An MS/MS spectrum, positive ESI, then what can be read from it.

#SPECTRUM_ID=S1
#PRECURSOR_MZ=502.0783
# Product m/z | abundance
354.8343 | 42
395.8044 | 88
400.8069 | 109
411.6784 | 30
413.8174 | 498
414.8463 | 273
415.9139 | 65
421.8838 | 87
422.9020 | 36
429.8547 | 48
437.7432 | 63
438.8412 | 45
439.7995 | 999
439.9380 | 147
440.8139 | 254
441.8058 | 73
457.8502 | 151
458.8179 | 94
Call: Reads as inorganic or metal-containing ion. Confidence 0.65. tR 1.6 min.

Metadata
Source: Fungi
Mass spectrometer: amaZon X
Preparation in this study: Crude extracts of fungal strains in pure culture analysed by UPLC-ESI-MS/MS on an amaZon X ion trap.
This injection: method: UPLC-ESI-MS/MS, amaZon X; material: crude extract of pure fungal culture; setting: root endosphere isolate
Dataset: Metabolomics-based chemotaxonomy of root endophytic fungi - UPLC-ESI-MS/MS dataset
